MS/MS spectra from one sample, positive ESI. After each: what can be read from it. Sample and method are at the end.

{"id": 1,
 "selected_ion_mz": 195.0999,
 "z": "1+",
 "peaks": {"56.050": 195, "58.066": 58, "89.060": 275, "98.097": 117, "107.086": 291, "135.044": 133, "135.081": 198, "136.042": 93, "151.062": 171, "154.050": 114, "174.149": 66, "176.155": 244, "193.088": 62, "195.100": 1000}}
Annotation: By mass alone: 89.060 C4H9O2+, 58.066 C3H8N+, 56.050 C3H6N+. Often a marker: 89.060 (polyethylene glycol unit); isomers are possible. Formula: undetermined. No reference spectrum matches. Retention time: 0.7 min.

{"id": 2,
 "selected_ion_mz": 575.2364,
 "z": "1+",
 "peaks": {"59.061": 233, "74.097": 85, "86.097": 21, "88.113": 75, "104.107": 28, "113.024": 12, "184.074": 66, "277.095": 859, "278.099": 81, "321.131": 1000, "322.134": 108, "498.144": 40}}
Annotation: By mass alone: 88.113 C5H14N+, 74.097 C4H12N+, 59.061 C2H7N2+. Formula: undetermined. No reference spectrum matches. Retention time: 0.8 min.

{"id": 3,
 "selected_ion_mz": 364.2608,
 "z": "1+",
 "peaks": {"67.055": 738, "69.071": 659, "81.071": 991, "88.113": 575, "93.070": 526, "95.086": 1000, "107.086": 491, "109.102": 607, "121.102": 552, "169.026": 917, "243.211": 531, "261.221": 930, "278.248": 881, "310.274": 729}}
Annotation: Ranked ion formulas (unconfirmed): C18H39NO4P+ 0.77; C25H34NO+ 0.11. The first would be C18H38NO4P as [M+H]+. Under C18H39NO4P+: fragment formulas: 278.248 C18H32NO+, 261.221 C18H29O+, 121.102 C9H13+, 109.102 C8H13+, 107.086 C8H11+, 95.086 C7H11+, 93.070 C7H9+, 88.113 C5H14N+, 81.071 C6H9+, 69.071 C5H9+, 67.055 C5H7+. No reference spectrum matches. Retention time: 1.1 min.

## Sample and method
Source: Homo sapiens
Extract: chloroform/methanol (2:1)
Material: plasma
Project: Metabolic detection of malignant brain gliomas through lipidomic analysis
Keywords: Malignant brain gliomas, Lipidomics
MassIVE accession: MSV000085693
